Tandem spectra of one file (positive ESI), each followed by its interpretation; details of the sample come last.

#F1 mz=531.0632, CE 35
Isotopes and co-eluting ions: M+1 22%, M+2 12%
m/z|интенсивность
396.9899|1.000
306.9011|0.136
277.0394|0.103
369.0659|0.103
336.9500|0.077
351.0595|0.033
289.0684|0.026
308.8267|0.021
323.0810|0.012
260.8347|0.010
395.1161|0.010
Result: Reads as inorganic or metal-containing ion. A better scan would help confirm this. Retention time: 1012 s.

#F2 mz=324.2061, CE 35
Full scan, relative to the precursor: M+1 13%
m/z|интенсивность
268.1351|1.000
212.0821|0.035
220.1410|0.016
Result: Tentative composition C20H26N3O+. A better scan would help confirm this. Some main peaks are unassigned, so the spectrum may be mixed. Retention time: 1097 s.

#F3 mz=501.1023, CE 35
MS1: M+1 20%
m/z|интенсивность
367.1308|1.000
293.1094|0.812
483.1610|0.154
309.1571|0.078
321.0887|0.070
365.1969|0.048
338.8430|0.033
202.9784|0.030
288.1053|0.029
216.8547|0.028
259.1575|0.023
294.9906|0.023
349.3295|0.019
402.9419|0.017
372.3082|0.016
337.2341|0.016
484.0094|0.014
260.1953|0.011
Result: Tentative formulas, best first: C18H22N4O11P+ (64% of fragment height). Retention time: 981 s.

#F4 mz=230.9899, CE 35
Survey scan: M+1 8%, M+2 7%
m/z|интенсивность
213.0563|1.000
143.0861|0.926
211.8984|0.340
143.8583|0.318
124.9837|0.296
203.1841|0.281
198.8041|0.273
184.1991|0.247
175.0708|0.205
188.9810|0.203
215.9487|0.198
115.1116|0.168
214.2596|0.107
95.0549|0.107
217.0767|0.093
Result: Unassigned. Retention time: 883 s.

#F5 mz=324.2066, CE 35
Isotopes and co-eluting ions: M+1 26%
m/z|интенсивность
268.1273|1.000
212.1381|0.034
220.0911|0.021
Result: Tentative composition C20H26N3O+. A better scan would help confirm this. Some main peaks are unassigned, so the spectrum may be mixed. Retention time: 1093 s.

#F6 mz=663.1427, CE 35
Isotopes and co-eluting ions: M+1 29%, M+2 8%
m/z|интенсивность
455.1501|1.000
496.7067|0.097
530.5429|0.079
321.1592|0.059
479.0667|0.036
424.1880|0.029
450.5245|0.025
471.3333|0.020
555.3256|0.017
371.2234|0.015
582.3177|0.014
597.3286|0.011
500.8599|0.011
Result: Tentative formulas, best first: C25H32N2O17P+ (56% of fragment height). Retention time: 883 s.

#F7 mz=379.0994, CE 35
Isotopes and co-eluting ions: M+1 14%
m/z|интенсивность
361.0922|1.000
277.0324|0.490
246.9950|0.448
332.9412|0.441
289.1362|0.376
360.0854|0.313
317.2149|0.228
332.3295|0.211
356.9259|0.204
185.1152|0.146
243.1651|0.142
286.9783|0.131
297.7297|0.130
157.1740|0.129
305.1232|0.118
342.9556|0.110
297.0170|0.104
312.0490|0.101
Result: Tentative formulas, best first: C12H20N4O8P+ (36% of fragment height). Retention time: 1035 s.

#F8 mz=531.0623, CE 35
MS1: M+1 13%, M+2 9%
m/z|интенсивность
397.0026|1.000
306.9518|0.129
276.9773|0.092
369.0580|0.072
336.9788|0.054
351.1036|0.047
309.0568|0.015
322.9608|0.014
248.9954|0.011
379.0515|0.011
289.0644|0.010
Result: Tentative formulas, best first: C12H25N2O17P2+ (100% of fragment height). Retention time: 985 s.

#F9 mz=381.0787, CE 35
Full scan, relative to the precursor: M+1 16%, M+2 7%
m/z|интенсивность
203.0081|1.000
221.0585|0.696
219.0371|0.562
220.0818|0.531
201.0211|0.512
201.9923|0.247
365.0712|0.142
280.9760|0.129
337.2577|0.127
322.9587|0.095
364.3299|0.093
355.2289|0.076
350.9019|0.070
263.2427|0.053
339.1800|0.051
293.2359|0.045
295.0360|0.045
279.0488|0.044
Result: Tentative formulas, best first: C13H21N2O7S2+ (55% of fragment height). Retention time: 823 s.

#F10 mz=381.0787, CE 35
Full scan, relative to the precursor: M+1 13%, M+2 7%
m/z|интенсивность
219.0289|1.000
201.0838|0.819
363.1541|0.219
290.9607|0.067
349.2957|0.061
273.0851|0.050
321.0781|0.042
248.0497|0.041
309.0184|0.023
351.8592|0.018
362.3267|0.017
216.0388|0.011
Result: Unknown. Retention time: 819 s.

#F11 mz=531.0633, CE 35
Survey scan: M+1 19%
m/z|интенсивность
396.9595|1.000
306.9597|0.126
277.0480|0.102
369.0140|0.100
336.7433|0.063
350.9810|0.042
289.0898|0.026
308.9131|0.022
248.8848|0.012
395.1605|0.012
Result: Reads as inorganic or metal-containing ion. Retention time: 1016 s.

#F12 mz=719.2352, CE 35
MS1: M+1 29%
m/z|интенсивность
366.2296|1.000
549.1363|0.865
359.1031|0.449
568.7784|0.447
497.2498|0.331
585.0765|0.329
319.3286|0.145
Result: Tentative formulas, best first: C26H43N2O21+ (66% of fragment height). Retention time: 1155 s.

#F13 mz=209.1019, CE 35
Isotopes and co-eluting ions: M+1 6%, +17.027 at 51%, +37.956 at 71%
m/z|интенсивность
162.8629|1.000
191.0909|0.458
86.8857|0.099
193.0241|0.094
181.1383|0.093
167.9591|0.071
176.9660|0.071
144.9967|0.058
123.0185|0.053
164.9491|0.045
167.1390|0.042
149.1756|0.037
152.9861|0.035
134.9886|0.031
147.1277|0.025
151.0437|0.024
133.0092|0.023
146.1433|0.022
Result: Tentative composition C8H17O6+. Some main peaks are unassigned, so the spectrum may be mixed. Retention time: 1160 s.

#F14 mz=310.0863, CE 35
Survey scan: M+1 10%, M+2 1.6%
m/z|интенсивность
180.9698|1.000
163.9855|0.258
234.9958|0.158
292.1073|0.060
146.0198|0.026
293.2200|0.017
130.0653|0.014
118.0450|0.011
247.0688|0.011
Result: Tentative formulas, best first: C13H16N3O4S+ (68% of fragment height). Retention time: 842 s.

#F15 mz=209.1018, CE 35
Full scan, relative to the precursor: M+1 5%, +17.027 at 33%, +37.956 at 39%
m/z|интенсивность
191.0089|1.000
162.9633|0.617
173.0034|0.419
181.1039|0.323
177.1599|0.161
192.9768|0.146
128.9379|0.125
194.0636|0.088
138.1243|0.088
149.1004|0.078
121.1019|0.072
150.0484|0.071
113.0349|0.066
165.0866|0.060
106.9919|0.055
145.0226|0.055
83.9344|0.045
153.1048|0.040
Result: Unknown. Retention time: 902 s.

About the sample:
Listed for the study as a whole: Petroselinum crispum, blank sample
Instrument: LTQ-FT (Thermo Fisher Scientific)
This injection: treatment: cultivation shelf grown, 34S labeled; organism: Petroselinum crispum; tissue: shoot
Dataset: LC-MS analysis of parsley
